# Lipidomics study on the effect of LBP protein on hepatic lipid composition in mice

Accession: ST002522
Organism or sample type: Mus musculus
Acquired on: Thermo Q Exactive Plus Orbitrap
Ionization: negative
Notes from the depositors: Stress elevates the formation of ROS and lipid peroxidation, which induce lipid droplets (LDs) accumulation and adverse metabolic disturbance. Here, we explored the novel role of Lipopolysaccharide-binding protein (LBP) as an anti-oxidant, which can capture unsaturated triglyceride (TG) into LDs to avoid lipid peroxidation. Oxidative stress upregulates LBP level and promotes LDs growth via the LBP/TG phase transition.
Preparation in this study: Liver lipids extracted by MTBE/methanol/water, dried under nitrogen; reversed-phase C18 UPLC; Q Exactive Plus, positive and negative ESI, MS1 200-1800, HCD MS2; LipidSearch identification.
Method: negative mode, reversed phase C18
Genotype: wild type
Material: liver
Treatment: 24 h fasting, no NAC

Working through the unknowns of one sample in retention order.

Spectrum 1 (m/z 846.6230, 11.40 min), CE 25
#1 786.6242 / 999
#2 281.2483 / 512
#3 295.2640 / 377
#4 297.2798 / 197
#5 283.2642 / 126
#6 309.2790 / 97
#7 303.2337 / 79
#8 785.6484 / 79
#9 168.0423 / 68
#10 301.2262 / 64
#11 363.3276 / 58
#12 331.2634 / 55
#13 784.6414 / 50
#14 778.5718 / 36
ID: The ion is C46H89NO10P-.

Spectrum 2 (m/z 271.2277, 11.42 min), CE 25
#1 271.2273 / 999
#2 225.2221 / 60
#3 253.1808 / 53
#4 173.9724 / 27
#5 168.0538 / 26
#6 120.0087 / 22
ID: Mass differences fit CH2O2 to 225.2221. The ion is C16H31O3-.

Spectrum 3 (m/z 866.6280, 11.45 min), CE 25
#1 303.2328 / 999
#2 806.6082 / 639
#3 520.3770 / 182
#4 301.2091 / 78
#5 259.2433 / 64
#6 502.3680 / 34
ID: A weak lead: PC O-40:5, C48H88NO7P, [M+HCOO]-.

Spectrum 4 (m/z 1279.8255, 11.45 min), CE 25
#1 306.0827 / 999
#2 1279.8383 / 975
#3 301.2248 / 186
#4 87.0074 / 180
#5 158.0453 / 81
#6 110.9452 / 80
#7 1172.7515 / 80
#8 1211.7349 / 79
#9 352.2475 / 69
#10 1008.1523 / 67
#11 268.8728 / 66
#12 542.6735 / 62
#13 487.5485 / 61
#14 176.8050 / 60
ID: Ion formula probably C65H119N2O22-. Another ion of the same compound would help confirm this.

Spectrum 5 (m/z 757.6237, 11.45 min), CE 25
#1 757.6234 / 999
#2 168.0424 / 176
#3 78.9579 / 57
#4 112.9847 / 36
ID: Ion C43H86N2O6P-, likely [M-H]- of C43H87N2O6P; structure open. Class: Sphingolipids.

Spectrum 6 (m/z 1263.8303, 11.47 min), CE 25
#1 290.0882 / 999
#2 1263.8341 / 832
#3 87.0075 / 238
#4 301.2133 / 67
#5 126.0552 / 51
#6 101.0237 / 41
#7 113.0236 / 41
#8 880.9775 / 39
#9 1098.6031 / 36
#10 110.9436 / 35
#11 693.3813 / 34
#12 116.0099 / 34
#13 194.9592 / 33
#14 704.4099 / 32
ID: Ion C65H119N2O21-, likely [M-H]- of C65H120N2O21; structure open. Class: Sphingolipids.
Candidates for C65H120N2O21 [M-H]-, with the chance of each: GM3 d18:1/24:0, CCCCCCCCCCCCCC=CC(O)C(COC1OC(CO)C(OC2OC(CO)C(O)C(OC3(C(=O)O)CC(O)C(NC(C)=O)C(C(O)C(O)CO)O3)C2O)C(O)C1O)NC(=O)CCCCCCCCCCCCCCCCCCCCCCC (28%); GM3 d20:1/22:0, CCCCCCCCCCCCCCCC=CC(O)C(COC1OC(CO)C(OC2OC(CO)C(O)C(OC3(C(=O)O)CC(O)C(NC(C)=O)C(C(O)C(O)CO)O3)C2O)C(O)C1O)NC(=O)CCCCCCCCCCCCCCCCCCCCC (10%); other (62%)

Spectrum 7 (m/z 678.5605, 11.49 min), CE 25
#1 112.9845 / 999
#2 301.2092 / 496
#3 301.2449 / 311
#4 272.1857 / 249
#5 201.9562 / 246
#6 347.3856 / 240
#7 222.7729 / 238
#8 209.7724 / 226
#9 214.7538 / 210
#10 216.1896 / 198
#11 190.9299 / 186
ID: Reads as inorganic or metal-containing ion. A better scan would help confirm this.

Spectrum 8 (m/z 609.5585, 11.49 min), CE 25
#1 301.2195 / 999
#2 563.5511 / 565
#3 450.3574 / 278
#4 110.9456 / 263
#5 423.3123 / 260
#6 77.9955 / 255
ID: Mass differences fit CH2O2 to 563.5511. Ion formula probably C37H73N2O4-.

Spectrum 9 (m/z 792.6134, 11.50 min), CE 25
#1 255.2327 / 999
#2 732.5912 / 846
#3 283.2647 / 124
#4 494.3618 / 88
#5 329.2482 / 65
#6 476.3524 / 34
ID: Mass differences fit C2H4O2 to 732.5912. A weak lead: PC O-34:0, C42H86NO7P, [M+HCOO]-.

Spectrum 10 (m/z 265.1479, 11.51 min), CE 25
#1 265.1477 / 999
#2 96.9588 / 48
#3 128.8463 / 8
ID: Ion formula probably C12H25O4S-. A better scan would help confirm this.

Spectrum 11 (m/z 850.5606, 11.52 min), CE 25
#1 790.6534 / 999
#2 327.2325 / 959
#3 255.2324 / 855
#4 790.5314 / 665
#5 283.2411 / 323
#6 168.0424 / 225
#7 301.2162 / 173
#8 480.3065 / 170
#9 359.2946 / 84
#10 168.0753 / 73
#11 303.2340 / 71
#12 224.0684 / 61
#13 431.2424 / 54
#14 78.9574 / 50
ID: The ion is C47H81NO10P-. Class: Glycerophospholipids.

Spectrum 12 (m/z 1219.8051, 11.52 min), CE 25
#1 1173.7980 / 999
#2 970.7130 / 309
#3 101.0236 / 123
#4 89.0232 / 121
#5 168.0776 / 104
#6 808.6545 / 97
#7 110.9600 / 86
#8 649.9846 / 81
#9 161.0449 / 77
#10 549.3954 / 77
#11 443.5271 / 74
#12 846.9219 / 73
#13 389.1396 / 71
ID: Mass differences fit CH2O2 to 1173.7980.

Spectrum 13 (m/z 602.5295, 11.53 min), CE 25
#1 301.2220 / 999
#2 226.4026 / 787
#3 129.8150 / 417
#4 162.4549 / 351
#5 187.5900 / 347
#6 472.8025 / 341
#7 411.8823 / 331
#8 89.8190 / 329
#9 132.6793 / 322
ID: Ion formula probably C36H73ClNO3-. Another ion of the same compound would help confirm this. Much of the strong signal is not assigned to this ion.

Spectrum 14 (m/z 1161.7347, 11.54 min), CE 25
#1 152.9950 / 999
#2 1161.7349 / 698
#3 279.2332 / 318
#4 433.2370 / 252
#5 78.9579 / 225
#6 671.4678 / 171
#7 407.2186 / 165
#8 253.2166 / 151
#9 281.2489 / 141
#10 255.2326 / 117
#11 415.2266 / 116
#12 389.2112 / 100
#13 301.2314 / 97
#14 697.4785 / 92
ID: Ion formula probably C61H111O16P2-. Class: Glycerophospholipids.

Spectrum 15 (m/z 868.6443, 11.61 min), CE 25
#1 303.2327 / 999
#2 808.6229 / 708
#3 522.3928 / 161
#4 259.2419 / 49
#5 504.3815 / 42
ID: Mass differences fit C2H4O2 to 808.6229. Likely the lipid PC O-40:4 (C48H90NO7P, [M+HCOO]-).

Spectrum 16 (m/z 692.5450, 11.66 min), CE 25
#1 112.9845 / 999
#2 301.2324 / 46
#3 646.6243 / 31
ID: Ion formula probably C39H75NNaO7-. Another ion of the same compound would help confirm this.

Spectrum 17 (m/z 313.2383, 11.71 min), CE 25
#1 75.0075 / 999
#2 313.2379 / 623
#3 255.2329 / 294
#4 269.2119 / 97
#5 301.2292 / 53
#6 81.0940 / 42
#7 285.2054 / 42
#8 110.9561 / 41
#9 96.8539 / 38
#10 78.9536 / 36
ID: Ion C18H33O4-, likely [M-H]- of C18H34O4; structure open.

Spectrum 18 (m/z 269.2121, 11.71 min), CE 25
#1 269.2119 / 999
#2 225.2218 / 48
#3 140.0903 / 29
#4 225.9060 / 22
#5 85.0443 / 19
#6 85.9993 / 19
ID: Mass differences fit CO2 to 225.2218. Ion formula probably C16H29O3-.

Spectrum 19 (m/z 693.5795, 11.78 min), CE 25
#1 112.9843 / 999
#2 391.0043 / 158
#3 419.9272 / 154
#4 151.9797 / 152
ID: Reads as inorganic or metal-containing ion.

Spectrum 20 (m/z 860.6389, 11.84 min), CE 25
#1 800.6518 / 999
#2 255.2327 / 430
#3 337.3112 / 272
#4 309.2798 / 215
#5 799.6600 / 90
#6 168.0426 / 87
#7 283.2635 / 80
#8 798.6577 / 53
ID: Ion formula probably C47H91NO10P-.

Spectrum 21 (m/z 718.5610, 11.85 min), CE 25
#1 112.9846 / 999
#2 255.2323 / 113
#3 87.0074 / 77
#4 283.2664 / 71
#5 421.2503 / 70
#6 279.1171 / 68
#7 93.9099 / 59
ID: Ion formula probably C41H77NNaO7-. Another ion of the same compound would help confirm this.

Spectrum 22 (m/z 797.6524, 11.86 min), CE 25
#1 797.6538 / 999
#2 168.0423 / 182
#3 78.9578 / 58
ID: Likely the lipid SM 41:2;O2 (C46H91N2O6P, [M-H]-).

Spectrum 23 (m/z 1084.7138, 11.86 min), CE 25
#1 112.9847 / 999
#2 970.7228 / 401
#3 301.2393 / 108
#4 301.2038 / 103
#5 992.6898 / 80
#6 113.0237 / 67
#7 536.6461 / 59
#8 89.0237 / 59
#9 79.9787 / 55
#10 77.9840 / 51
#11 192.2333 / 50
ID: Ion formula probably C56H103NNaO17-. Another ion of the same compound would help confirm this.

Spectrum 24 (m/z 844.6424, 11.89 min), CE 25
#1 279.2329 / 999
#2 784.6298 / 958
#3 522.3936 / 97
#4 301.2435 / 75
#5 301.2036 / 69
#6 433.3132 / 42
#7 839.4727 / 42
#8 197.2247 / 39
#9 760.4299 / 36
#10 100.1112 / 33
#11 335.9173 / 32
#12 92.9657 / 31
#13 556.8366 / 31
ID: Ion C47H91NO9P-, likely [M+HCOO]- of C46H90NO7P; structure open.

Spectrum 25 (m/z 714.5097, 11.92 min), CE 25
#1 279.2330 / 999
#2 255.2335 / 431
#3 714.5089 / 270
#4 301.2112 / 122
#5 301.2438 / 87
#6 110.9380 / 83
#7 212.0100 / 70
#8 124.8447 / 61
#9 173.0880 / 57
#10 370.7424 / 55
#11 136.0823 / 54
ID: Ion C39H73NO8P-, likely [M-H]- of C39H74NO8P; structure open. Class: Glycerophospholipids.

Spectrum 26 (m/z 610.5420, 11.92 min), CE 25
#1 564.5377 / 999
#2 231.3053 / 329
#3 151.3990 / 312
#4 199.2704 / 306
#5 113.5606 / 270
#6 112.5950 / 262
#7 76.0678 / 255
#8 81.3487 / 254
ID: The ion is C37H72NO5-. A better scan would help confirm this. Much of the strong signal is not assigned to this ion.

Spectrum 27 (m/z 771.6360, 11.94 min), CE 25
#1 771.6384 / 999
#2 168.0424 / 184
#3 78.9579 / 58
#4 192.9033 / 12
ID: Likely the lipid SM 39:1;O2 (C44H89N2O6P, [M-H]-).

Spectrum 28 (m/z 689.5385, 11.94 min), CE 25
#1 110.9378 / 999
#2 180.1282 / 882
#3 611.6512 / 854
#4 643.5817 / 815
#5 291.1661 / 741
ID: Reads as inorganic or metal-containing ion.

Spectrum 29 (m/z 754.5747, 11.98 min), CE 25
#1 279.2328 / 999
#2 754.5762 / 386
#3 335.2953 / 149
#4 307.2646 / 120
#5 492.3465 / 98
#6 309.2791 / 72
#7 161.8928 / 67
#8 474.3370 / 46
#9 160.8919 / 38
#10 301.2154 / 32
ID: Likely the lipid PE O-38:3 (C43H82NO7P, [M-H]-). A better scan would help confirm this.
